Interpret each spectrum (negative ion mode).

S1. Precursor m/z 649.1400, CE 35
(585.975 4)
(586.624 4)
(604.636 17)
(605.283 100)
Ion formula probably C29H29O17-. This scan alone may not settle the call. Some main peaks are unassigned, so the spectrum may be mixed. RT = 67.9 min

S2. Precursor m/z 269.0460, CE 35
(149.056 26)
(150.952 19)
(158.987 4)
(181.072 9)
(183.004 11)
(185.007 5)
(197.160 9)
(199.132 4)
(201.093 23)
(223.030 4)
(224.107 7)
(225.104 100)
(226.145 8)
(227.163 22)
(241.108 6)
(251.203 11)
Ion formula probably C15H9O5-. Possibly formed in the source. Some main peaks are unassigned, so the spectrum may be mixed. RT = 66.9 min

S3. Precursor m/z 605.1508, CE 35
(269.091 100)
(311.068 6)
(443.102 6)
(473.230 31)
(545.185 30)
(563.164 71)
The ion is C28H29O15-. This scan alone may not settle the call. Some main peaks are unassigned, so the spectrum may be mixed. RT = 67.9 min

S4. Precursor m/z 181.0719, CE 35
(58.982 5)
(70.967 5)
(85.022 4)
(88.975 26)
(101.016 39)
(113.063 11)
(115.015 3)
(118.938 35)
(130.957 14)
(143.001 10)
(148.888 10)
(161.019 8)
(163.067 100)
Ion formula probably C6H13O6-. Some main peaks are unassigned, so the spectrum may be mixed. RT = 67.5 min

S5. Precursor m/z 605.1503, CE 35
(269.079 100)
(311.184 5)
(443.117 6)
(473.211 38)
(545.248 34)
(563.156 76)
The ion is C28H29O15-. This scan alone may not settle the call. Some main peaks are unassigned, so the spectrum may be mixed. RT = 66.8 min

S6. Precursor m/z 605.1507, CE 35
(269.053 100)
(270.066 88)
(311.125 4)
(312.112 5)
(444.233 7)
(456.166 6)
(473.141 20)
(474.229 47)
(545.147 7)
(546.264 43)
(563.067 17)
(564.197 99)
Ion formula probably C28H29O15-. This scan alone may not settle the call. Some main peaks are unassigned, so the spectrum may be mixed. RT = 68.0 min

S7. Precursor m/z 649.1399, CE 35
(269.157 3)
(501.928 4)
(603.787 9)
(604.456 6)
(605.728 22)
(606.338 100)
Ion formula probably C29H29O17-. This scan alone may not settle the call. Some main peaks are unassigned, so the spectrum may be mixed. RT = 67.9 min

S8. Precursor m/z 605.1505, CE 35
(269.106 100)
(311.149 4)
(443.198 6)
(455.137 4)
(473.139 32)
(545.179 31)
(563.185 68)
The ion is C28H29O15-. This scan alone may not settle the call. Some main peaks are unassigned, so the spectrum may be mixed. RT = 67.8 min

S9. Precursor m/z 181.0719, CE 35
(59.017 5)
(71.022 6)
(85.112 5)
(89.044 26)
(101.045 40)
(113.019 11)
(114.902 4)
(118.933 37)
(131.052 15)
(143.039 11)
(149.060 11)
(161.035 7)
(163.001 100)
Ion formula probably C6H13O6-. Some main peaks are unassigned, so the spectrum may be mixed. RT = 67.6 min

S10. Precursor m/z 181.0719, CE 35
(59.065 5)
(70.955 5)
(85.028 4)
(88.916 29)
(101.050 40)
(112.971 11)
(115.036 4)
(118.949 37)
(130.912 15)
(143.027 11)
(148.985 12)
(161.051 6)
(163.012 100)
Ion formula probably C6H13O6-. This scan alone may not settle the call. Some main peaks are unassigned, so the spectrum may be mixed. RT = 67.0 min

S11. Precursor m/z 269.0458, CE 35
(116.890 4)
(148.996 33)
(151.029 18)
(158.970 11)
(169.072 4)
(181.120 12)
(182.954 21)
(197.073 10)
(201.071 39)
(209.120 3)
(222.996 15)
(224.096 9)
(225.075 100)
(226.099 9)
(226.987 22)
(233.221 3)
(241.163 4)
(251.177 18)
Ion formula probably C15H9O5-. Possibly formed in the source. Some main peaks are unassigned, so the spectrum may be mixed. RT = 66.9 min

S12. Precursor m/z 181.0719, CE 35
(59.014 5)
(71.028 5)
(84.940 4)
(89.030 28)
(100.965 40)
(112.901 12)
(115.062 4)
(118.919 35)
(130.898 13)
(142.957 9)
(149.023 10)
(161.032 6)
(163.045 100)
Ion formula probably C6H13O6-. This scan alone may not settle the call. Some main peaks are unassigned, so the spectrum may be mixed. RT = 67.7 min

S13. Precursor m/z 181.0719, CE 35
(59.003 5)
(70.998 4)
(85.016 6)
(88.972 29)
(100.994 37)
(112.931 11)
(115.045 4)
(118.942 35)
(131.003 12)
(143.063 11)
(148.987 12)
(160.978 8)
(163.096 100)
Ion formula probably C6H13O6-. This scan alone may not settle the call. Some main peaks are unassigned, so the spectrum may be mixed. RT = 67.2 min

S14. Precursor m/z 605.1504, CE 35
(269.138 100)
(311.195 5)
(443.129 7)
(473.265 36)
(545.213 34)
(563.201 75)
The ion is C28H29O15-. This scan alone may not settle the call. Some main peaks are unassigned, so the spectrum may be mixed. RT = 67.4 min

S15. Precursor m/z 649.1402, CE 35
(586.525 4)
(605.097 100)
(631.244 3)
Ion formula probably C29H29O17-. This scan alone may not settle the call. Some main peaks are unassigned, so the spectrum may be mixed. RT = 67.8 min

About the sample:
Listed for the study as a whole: Petroselinum crispum, blank sample
Mass spectrometer: LTQ-FT (Thermo Fisher Scientific)
Run details: treatment: greenhouse grown; cultivar: Paramount; tissue: shoot; organism: Petroselinum crispum
Dataset: LC-MS analysis of parsley
Accession: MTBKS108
